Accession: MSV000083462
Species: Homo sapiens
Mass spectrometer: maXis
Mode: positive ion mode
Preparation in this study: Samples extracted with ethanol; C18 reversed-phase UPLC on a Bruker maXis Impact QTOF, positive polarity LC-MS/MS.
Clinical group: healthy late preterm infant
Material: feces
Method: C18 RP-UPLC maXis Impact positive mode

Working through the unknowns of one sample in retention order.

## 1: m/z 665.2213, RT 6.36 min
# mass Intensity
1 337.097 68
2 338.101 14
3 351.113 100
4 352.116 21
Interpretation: Ranked ion formulas (unconfirmed): C35H37O13+, score 0.16.

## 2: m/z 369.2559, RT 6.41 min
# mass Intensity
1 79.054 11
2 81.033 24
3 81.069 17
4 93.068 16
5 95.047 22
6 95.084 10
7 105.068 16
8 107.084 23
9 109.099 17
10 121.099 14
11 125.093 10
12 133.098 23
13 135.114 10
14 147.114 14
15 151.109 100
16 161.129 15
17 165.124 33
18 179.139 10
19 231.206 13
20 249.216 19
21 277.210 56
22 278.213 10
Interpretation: By mass alone: 79.054 C6H7+.

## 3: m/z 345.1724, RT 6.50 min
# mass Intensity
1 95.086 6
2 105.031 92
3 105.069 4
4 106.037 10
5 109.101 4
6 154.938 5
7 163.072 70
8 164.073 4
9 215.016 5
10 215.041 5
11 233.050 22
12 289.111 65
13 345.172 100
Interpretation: Mass differences fit C4H8 to 289.111. By mass alone: 95.086 C7H11+.

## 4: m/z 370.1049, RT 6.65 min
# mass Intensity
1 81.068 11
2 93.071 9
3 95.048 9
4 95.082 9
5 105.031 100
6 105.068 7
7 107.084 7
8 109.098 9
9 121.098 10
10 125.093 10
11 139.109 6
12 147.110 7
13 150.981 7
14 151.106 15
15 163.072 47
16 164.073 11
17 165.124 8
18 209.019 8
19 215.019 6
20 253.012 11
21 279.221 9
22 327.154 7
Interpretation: By mass alone: 93.071 C7H9+.

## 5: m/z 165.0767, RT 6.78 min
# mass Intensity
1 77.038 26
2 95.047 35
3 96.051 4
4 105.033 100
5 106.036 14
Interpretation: Ranked ion formulas (unconfirmed): C7H9N4O+, score 0.77.

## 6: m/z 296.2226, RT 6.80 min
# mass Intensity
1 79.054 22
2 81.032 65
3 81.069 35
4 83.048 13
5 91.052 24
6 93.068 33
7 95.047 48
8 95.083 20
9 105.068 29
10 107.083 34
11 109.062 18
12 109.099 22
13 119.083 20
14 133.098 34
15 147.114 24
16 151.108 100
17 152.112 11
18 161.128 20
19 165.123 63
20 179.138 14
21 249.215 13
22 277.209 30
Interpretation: The ion is C17H30NO3+. A better scan would help confirm this. Much of the strong signal is not assigned to this ion.

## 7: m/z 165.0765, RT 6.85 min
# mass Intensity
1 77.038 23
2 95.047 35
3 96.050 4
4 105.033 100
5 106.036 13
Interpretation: Ranked ion formulas (unconfirmed): C7H9N4O+, score 0.33.

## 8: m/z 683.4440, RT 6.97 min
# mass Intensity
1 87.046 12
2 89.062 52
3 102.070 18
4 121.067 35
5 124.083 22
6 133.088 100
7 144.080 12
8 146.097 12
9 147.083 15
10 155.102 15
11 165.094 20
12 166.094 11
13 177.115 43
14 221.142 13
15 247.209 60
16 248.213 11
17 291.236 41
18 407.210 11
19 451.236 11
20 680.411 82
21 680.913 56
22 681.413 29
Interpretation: By mass alone: 146.097 C10H12N+.

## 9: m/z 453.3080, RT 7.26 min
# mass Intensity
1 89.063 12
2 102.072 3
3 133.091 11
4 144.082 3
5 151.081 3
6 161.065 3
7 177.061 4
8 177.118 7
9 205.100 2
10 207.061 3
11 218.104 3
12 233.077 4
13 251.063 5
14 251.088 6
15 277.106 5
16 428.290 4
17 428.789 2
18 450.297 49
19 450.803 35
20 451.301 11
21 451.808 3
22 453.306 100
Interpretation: Best ion formula, uncertain: C22H45O9+. The call may need more than this one scan.

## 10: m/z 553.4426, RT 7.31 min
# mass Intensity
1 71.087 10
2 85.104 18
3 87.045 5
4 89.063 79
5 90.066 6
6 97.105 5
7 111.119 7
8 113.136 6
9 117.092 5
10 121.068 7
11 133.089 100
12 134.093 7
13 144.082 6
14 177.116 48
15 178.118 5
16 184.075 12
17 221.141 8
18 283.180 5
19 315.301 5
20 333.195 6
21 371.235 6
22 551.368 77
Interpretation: Best ion formula, uncertain: C28H61N2O8+. This ion alone may not settle the call. Much of the strong signal is not assigned to this ion.

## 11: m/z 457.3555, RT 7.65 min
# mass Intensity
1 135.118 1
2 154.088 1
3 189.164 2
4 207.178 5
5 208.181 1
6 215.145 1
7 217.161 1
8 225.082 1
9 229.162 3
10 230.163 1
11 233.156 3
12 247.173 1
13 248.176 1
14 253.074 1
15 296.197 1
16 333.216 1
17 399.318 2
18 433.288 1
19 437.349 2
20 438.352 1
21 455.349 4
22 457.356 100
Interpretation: Mass differences fit HF to 437.349. By mass alone: 154.088 C8H12NO2+, 135.118 C10H15+.

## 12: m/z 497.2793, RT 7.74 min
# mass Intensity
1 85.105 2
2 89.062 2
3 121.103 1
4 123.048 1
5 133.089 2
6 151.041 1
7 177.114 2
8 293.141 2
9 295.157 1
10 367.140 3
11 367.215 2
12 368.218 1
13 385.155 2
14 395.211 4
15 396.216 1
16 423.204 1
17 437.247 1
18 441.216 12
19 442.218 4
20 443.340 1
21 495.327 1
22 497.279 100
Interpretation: Mass differences fit C4H8 to 441.216. By mass alone: 121.103 C9H13+.

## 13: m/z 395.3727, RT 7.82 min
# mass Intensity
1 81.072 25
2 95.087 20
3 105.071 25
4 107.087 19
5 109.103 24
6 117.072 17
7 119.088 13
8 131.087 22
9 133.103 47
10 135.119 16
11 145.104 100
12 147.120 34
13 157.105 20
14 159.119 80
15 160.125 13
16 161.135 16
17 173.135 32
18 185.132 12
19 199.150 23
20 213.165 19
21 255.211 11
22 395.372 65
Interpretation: By mass alone: 131.087 C10H11+, 109.103 C8H13+, 107.087 C8H11+, 105.071 C8H9+.

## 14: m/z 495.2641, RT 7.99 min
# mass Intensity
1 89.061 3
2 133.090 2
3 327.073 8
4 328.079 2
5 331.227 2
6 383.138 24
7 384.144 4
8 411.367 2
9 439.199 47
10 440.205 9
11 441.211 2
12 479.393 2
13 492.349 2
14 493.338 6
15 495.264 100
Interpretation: Best ion formula, uncertain: C30H40O4P+. A better scan would help confirm this.

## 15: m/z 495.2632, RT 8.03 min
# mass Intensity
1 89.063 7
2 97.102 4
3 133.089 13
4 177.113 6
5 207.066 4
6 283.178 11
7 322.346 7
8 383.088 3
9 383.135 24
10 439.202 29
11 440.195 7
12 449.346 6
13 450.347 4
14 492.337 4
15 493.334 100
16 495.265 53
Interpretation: Best ion formula, uncertain: C30H40O4P+. A better scan would help confirm this. Much of the strong signal is not assigned to this ion.

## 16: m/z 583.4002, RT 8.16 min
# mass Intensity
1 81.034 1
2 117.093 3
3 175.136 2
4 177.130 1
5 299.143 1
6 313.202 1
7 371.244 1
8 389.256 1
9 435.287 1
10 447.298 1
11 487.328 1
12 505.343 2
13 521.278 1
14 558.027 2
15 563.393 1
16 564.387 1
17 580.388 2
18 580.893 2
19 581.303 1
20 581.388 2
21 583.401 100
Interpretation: Mass differences fit HF to 563.393. By mass alone: 117.093 C6H13O2+.

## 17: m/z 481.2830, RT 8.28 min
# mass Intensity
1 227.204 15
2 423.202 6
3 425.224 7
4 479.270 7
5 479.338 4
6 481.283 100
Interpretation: Best ion formula, uncertain: C32H37N2O2+. A better scan would help confirm this.

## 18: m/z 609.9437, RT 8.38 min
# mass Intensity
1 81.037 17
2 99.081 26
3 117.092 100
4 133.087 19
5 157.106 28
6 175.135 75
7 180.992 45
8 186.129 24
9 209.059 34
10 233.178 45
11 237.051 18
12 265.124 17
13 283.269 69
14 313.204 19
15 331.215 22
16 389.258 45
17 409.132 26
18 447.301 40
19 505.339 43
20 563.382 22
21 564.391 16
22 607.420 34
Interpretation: By mass alone: 117.092 C6H13O2+, 99.081 C6H11O+.

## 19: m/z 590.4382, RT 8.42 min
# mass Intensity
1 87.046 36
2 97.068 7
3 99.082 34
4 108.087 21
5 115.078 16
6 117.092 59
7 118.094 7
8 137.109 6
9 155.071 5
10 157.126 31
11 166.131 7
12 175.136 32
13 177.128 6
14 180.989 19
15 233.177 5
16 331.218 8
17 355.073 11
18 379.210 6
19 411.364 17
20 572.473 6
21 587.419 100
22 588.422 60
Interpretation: By mass alone: 137.109 C8H13N2+, 117.092 C6H13O2+.

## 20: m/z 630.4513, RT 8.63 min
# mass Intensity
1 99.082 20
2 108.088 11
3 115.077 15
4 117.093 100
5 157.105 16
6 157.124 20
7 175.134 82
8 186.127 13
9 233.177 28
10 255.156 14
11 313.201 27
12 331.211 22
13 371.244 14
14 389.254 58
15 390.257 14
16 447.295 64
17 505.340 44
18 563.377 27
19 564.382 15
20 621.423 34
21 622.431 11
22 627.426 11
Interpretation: By mass alone: 157.124 C9H17O2+, 117.093 C6H13O2+, 99.082 C6H11O+.

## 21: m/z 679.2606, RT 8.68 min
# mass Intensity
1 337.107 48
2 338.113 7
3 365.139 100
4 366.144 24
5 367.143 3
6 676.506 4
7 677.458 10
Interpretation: Ranked ion formulas (unconfirmed): C33H43O15+, score 0.36.

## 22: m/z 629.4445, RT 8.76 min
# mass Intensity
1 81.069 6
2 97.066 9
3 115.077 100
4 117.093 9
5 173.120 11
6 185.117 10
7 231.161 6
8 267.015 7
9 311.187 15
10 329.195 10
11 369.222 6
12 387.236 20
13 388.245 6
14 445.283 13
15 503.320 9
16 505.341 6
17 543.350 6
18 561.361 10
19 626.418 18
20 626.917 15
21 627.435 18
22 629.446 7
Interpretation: By mass alone: 115.077 C6H11O2+, 97.066 C6H9O+.
